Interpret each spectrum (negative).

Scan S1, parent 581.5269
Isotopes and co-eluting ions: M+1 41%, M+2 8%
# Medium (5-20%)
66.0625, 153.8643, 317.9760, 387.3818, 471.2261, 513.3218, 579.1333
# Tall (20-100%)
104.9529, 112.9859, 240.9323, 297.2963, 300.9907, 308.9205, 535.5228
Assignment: Reads as inorganic or metal-containing ion. A better scan would help confirm this. Confidence 0.78. Observed at 610 s. Collision energy 40.

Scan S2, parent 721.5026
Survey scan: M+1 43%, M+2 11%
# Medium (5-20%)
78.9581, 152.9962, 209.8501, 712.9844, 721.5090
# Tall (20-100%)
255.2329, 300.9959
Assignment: The ion is C38H74O10P-. A better scan would help confirm this. Observed at 602 s. Collision energy 40.

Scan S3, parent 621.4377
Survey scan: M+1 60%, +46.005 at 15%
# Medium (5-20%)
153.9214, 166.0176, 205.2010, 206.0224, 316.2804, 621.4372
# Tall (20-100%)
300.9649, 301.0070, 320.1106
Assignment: The ion is C36H61O8-. A better scan would help confirm this. Some main peaks are unassigned, so the spectrum may be mixed. Observed at 605 s. Collision energy 40.

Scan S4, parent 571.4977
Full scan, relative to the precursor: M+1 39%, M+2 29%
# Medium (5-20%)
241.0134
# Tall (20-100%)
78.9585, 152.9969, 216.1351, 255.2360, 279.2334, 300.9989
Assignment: The ion is C34H68ClN2O2-. Another ion of the same compound would help confirm this. Some main peaks are unassigned, so the spectrum may be mixed. Observed at 601 s. Collision energy 40.

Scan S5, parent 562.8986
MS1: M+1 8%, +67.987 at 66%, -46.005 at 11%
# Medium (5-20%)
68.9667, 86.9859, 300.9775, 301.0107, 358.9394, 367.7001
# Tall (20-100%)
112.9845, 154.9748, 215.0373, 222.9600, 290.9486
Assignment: Reads as inorganic or metal-containing ion. Confidence 0.80. Observed at 609 s. Collision energy 40.

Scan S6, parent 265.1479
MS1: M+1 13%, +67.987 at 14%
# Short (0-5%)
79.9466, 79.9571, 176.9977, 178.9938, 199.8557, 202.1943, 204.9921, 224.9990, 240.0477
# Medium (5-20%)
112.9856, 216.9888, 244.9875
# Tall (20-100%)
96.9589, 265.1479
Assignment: Ranked ion formulas (unconfirmed): C12H25O4S- 0.14. Observed at 609 s. Collision energy 40.

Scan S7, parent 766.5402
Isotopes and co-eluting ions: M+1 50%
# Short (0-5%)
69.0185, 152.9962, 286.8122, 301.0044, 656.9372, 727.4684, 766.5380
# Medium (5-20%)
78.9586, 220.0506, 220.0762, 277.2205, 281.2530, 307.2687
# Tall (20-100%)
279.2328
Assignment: The ion is C43H77NO8P-. Observed at 605 s. Collision energy 40.

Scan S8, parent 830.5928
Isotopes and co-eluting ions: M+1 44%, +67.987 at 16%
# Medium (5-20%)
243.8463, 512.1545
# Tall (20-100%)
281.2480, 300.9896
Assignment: Best ion formula, uncertain: C45H85NO10P-. A better scan would help confirm this. Observed at 610 s. Collision energy 40.

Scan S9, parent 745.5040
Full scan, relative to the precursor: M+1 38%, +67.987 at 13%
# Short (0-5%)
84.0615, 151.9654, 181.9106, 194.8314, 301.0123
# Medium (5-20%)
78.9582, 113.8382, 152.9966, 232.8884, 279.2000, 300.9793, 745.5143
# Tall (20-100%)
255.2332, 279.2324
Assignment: The ion is C40H74O10P-. A better scan would help confirm this. Observed at 609 s. Collision energy 40.

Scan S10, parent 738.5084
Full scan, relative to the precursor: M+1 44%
# Medium (5-20%)
63.9245, 78.9584 [O3P-], 93.0347 [C6H5O-], 116.0761, 152.9964, 166.1783, 213.9883, 282.7043, 300.9676, 301.0077, 311.7234, 630.1174
# Tall (20-100%)
214.0128, 279.2325
Assignment: A weak lead: PE 36:4, C41H74NO8P, [M-H]-. Confidence 0.53. Observed at 602 s. Collision energy 40.

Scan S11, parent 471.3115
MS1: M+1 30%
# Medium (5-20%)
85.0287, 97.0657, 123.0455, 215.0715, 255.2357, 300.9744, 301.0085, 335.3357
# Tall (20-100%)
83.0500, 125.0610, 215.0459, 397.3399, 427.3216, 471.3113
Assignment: Not annotated. Observed at 602 s. Collision energy 40.

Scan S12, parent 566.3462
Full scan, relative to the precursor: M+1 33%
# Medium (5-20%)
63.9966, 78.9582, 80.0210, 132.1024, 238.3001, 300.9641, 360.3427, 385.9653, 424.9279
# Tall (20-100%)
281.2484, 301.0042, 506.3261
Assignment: Best ion formula, uncertain: C27H53NO9P-. A better scan would help confirm this. Observed at 603 s. Collision energy 40.

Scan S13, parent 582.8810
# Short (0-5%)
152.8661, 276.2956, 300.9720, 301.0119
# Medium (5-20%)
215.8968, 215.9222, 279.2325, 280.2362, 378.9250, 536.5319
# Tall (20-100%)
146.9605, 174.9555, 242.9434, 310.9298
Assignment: Reads as inorganic or metal-containing ion. Confidence 0.80. The spectrum may be mixed. Observed at 606 s. Collision energy 40.

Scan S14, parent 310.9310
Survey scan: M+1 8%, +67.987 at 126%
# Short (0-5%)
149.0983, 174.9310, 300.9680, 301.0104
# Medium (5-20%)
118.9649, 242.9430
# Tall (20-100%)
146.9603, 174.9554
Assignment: Reads as inorganic or metal-containing ion. Confidence 0.80. Observed at 606 s. Collision energy 40.

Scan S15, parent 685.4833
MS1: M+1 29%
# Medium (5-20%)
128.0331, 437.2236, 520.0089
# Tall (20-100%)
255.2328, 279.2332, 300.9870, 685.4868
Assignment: Best ion formula, uncertain: C38H70O8P-. A better scan would help confirm this. Observed at 604 s. Collision energy 40.

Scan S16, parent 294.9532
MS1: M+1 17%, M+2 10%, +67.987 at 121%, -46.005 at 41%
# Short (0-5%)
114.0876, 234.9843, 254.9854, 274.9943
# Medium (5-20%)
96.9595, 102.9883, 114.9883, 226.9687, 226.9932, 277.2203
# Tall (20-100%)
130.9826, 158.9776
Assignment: Reads as inorganic or metal-containing ion. Confidence 0.80. Observed at 607 s. Collision energy 40.

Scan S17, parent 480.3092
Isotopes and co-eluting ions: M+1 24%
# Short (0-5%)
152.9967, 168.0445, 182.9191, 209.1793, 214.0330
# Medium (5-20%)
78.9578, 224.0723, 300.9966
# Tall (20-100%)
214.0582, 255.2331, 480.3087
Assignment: Best ion formula, uncertain: C23H47NO7P-. Observed at 602 s. Collision energy 40.

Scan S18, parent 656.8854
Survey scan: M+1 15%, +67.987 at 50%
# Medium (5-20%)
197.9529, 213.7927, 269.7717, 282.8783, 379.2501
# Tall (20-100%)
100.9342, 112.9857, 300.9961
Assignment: Reads as inorganic or metal-containing ion. Confidence 0.65. Observed at 602 s. Collision energy 40.

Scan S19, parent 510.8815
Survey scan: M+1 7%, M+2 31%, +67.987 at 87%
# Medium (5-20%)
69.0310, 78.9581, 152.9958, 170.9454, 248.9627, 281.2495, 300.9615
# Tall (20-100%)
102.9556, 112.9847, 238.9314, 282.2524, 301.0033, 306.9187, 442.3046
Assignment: Reads as inorganic or metal-containing ion. Confidence 0.80. Observed at 606 s. Collision energy 40.

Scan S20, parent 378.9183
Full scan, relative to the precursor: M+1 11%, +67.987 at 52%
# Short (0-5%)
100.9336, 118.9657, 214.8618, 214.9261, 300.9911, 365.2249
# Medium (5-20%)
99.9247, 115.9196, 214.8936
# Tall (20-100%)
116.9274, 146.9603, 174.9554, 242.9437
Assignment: Reads as inorganic or metal-containing ion. Confidence 0.80. Observed at 604 s. Collision energy 40.

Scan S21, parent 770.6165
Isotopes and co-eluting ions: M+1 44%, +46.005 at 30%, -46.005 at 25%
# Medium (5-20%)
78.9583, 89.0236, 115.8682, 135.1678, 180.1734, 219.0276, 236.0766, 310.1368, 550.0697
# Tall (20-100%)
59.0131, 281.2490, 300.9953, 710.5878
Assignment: Best ion formula, uncertain: C44H84NO9-. A better scan would help confirm this. Observed at 604 s. Collision energy 40.

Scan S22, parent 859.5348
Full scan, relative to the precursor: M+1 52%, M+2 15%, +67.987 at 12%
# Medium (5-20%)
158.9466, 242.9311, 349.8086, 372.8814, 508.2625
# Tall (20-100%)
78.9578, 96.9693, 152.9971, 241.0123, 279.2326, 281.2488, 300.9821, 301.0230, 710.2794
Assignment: Ion C45H80O13P-, likely [M-H]- of C45H81O13P; structure open. Observed at 606 s. Collision energy 40.

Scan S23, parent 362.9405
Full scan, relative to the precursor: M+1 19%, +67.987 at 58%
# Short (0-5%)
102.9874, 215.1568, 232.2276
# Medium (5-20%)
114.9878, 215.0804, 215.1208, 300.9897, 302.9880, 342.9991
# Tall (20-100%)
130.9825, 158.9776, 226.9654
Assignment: Reads as inorganic or metal-containing ion. Confidence 0.80. Observed at 606 s. Collision energy 40.

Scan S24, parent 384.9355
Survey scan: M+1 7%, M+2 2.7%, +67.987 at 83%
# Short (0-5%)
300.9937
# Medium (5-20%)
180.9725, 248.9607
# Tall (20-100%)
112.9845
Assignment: Likely salt cluster ion: C6O6F9Na2-. Confidence 0.96. Observed at 608 s. Collision energy 40.

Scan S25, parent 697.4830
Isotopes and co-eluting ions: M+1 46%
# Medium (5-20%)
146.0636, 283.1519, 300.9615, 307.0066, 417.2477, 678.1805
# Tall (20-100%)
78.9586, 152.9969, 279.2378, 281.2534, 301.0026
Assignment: Best ion formula, uncertain: C39H70O8P-. A better scan would help confirm this. Some main peaks are unassigned, so the spectrum may be mixed. Observed at 603 s. Collision energy 40.

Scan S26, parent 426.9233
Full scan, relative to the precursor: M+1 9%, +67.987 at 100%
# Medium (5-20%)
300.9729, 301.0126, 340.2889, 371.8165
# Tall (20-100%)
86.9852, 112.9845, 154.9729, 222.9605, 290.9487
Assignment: Reads as inorganic or metal-containing ion. Confidence 0.80. Observed at 610 s. Collision energy 40.

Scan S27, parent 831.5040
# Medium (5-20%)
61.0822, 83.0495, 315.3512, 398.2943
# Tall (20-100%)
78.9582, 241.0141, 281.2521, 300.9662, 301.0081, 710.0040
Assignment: Best ion formula, uncertain: C43H76O13P-. The spectrum may be mixed. Observed at 605 s. Collision energy 40.

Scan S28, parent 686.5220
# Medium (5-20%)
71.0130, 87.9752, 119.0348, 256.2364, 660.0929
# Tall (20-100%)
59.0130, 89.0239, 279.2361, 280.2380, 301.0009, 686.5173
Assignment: Best ion formula, uncertain: C38H72NO9-. The spectrum may be mixed. Observed at 608 s. Collision energy 40.

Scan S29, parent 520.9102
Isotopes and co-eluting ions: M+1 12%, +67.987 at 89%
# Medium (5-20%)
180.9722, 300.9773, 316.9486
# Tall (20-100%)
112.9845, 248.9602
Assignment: Reads as inorganic or metal-containing ion. Confidence 0.80. Observed at 601 s. Collision energy 40.

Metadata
Organism: Triticum aestivum
Acquired on: Thermo Q Exactive HF-X Orbitrap
Preparation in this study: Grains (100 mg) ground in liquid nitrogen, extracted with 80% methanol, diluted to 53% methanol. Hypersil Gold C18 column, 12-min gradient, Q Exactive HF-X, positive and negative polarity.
Method: negative polarity, C18
Extract: 80% methanol
Strain: Zhengmai 7698
Material: grain
Run details: sample source: wheat grains
Title: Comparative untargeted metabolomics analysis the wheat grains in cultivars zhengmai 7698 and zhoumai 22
